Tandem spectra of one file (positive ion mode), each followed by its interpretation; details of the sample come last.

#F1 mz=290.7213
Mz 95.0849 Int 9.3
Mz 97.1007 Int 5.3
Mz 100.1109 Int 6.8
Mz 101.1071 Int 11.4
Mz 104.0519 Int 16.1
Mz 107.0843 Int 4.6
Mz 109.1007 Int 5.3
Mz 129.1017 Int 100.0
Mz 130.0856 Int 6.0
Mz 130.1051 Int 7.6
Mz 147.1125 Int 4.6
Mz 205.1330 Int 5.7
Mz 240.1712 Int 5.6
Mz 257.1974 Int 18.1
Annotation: No formula scored well. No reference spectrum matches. Observed at 333 s.

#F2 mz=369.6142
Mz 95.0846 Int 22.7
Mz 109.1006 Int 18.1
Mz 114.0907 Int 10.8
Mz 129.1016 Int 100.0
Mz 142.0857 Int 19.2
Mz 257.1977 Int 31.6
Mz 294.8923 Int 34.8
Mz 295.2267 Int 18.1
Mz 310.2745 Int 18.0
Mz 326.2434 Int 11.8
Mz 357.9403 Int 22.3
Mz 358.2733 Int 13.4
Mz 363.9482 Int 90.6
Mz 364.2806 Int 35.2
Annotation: No formula scored well. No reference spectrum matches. Observed at 334 s.

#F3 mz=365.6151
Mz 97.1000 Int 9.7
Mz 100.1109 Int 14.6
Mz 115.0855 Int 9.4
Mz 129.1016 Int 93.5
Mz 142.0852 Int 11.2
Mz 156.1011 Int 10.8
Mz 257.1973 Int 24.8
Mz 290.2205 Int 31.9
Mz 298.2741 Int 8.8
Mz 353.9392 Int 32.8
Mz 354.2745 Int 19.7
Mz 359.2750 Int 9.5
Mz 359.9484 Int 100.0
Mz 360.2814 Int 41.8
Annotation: Fragments with one fitting formula: 115.0855 C5H11N2O+, 100.1109 C6H14N+, 97.1000 C7H13+. No formula scored well. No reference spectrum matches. Observed at 345 s.

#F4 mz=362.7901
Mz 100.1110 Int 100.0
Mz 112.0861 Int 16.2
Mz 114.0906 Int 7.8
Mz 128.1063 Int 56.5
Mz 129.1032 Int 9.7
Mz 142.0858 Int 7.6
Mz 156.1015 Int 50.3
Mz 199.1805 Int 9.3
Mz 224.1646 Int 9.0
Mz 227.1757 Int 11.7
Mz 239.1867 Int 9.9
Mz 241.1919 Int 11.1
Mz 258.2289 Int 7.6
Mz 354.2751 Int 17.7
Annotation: Fragments with one fitting formula: 100.1110 C6H14N+. No formula scored well. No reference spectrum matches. Observed at 354 s.

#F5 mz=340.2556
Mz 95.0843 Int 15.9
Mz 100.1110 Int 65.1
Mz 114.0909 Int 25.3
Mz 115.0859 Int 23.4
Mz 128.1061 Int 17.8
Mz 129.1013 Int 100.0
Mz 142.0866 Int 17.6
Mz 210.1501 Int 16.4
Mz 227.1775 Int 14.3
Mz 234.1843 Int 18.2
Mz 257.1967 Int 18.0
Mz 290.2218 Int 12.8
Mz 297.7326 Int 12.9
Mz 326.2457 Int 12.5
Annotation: Fragments with one fitting formula: 115.0859 C5H11N2O+, 100.1110 C6H14N+. Formula candidates: C18H34N3O3+ (score 0.20, explains 89%). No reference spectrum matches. Observed at 357 s.

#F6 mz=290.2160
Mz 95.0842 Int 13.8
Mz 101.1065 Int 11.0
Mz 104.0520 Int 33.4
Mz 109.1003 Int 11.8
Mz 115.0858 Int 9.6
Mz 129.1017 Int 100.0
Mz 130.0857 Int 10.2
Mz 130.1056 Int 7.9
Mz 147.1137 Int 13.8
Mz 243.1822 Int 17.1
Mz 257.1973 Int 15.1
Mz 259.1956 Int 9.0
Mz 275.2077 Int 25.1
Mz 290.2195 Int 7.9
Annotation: Fragments with one fitting formula: 115.0858 C5H11N2O+, 101.1065 C5H13N2+. No formula scored well. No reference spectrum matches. Observed at 361 s.

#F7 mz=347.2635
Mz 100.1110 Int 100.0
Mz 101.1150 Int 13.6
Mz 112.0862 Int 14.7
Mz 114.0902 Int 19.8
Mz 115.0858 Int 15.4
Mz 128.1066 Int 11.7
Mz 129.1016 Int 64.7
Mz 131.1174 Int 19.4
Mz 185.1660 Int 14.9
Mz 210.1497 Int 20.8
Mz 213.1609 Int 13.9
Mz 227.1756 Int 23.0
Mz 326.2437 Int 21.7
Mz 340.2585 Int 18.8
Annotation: Fragments with one fitting formula: 115.0858 C5H11N2O+, 100.1110 C6H14N+. Formula candidates: C21H35N2O2+ (score 0.15, explains 70%). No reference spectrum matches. Observed at 368 s.

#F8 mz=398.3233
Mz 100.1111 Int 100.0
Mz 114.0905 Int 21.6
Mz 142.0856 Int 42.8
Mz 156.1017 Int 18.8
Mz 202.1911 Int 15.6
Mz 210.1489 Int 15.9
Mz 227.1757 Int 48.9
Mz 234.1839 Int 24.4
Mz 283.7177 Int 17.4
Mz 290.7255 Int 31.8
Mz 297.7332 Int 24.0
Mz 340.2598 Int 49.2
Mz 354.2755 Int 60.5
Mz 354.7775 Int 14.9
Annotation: Fragments with one fitting formula: 100.1111 C6H14N+. Formula candidates: C23H44NO4+ (score 0.47, explains 64%). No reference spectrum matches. Observed at 382 s.

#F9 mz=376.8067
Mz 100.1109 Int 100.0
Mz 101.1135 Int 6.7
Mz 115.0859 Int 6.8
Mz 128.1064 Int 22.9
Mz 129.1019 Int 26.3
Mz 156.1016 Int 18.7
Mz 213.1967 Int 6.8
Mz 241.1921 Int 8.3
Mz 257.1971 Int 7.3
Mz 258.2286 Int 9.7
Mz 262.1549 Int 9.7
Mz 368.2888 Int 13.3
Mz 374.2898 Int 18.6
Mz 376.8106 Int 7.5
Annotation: Fragments with one fitting formula: 115.0859 C5H11N2O+, 100.1109 C6H14N+. No formula scored well. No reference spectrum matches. Observed at 384 s.

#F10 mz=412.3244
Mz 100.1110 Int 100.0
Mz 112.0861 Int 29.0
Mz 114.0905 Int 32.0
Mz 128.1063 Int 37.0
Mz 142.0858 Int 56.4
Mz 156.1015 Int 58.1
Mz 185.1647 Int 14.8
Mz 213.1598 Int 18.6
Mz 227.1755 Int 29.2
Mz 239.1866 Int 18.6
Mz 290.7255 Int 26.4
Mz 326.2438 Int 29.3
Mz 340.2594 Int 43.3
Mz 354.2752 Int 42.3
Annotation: Fragments with one fitting formula: 100.1110 C6H14N+. No formula scored well. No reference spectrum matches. Observed at 385 s.

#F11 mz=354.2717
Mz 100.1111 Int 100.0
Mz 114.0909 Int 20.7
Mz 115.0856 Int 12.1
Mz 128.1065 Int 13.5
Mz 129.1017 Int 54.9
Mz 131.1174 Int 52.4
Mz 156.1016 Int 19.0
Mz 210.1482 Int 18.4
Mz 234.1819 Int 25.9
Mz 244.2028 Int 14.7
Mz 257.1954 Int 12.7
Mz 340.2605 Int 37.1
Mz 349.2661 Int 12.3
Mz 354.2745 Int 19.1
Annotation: Fragments with one fitting formula: 115.0856 C5H11N2O+, 100.1111 C6H14N+. Formula candidates: C19H36N3O3+ (score 0.27, explains 92%). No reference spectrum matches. Observed at 386 s.

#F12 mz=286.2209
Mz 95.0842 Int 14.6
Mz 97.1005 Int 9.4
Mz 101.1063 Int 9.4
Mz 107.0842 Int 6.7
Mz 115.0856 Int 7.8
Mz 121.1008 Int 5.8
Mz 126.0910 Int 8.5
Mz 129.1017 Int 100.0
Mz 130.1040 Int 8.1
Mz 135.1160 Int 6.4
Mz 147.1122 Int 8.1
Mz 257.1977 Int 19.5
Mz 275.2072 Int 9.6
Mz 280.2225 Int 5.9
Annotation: Fragments with one fitting formula: 115.0856 C5H11N2O+, 101.1063 C5H13N2+, 97.1005 C7H13+. Formula candidates: C13H28N5O2+ (score 0.08, explains 76%). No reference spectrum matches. Observed at 387 s.

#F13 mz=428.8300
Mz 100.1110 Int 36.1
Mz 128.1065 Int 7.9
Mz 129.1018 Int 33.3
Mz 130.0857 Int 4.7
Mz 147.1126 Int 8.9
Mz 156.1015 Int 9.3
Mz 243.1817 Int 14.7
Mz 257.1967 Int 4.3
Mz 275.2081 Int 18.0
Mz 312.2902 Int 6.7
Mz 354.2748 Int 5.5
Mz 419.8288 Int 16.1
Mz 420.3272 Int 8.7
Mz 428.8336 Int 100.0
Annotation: Fragments with one fitting formula: 100.1110 C6H14N+. No formula scored well. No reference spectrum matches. Observed at 399 s.

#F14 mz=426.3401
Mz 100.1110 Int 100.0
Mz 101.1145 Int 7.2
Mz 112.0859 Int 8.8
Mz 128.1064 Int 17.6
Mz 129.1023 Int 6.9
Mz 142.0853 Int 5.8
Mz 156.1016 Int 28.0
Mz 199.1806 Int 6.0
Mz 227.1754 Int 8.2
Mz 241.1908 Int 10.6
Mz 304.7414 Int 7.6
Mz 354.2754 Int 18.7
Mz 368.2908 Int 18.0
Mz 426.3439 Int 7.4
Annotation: Fragments with one fitting formula: 100.1110 C6H14N+. No formula scored well. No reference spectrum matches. Observed at 404 s.

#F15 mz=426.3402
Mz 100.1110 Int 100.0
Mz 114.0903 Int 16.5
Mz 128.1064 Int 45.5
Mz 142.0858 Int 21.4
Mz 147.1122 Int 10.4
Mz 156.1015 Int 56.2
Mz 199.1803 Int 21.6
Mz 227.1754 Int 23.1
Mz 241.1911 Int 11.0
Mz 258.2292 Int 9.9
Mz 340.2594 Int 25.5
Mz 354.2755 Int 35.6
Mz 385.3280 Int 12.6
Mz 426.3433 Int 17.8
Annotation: Fragments with one fitting formula: 100.1110 C6H14N+. No formula scored well. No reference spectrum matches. Observed at 414 s.

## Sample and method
Organism or sample type: Photorhabdus or Xenorhabdus
MS platform: impact
Preparation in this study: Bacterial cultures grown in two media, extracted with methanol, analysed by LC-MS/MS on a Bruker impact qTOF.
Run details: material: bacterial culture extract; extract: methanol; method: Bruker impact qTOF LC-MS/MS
Project: PhotoXeno Thai screen
Accession: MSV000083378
